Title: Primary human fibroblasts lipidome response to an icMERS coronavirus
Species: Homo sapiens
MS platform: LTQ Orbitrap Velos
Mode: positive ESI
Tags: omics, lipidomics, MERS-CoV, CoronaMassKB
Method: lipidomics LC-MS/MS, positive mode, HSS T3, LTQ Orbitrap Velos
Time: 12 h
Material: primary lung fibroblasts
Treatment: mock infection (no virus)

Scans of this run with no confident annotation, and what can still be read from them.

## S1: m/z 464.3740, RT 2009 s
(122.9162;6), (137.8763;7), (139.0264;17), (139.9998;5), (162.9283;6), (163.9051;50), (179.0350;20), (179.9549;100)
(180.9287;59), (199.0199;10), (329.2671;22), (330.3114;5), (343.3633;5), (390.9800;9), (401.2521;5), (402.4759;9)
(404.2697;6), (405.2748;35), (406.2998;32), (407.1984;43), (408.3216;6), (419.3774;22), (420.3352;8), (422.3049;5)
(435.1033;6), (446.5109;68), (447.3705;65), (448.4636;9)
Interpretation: Tentative composition C28H50NO4+. Much of the strong signal is not assigned to this ion.

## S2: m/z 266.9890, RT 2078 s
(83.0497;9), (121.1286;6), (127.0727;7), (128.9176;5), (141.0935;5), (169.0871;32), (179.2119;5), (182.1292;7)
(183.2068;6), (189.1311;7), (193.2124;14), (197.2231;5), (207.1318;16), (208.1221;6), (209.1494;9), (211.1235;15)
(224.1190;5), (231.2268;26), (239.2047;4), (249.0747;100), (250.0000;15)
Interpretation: Reads as inorganic or metal-containing ion. A better scan would help confirm this.

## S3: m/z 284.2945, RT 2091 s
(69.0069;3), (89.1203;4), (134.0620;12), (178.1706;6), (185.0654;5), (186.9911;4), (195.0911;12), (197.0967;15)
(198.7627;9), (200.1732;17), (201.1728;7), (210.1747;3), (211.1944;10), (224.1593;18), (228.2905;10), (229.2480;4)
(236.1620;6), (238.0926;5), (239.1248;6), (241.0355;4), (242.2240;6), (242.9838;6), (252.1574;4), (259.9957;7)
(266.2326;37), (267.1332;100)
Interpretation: Tentative composition C18H38NO+. Much of the strong signal is not assigned to this ion.

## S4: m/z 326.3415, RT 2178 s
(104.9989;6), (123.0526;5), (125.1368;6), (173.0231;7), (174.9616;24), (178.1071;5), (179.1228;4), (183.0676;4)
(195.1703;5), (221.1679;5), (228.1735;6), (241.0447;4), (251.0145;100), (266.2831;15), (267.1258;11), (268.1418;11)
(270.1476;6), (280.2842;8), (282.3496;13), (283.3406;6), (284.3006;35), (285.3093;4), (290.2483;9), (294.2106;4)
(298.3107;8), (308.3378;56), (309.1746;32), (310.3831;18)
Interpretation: Tentative composition C21H44NO+. Much of the strong signal is not assigned to this ion.

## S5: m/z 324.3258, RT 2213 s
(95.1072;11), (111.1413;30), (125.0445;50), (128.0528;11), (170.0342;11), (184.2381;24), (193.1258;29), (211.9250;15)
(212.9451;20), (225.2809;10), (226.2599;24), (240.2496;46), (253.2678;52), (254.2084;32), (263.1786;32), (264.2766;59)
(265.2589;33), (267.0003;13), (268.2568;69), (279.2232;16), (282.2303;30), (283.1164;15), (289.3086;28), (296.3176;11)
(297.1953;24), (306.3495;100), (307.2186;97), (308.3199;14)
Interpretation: No confident match or formula.

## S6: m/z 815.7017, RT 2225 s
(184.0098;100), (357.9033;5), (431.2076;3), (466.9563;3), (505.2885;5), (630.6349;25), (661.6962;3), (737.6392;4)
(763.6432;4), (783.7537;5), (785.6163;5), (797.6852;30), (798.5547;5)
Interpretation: Tentative composition C47H96N2O6P+.

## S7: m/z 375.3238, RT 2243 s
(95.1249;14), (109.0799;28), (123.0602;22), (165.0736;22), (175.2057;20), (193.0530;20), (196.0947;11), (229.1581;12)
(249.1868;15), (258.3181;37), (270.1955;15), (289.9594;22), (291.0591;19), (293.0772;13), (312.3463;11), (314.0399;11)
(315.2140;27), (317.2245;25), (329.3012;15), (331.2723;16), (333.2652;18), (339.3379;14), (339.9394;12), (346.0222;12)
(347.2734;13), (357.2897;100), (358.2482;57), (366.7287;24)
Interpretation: Tentative composition C23H44NaO2+. This ion alone may not settle the call. Much of the strong signal is not assigned to this ion.

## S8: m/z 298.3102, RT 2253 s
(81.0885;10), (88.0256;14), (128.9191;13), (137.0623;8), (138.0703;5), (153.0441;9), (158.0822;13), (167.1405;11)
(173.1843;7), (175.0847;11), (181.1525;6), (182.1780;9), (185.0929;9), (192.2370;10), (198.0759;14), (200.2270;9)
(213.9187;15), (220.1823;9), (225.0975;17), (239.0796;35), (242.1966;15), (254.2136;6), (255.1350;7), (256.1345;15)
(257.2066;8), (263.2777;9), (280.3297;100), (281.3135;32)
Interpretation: Tentative composition C19H40NO+. Much of the strong signal is not assigned to this ion.
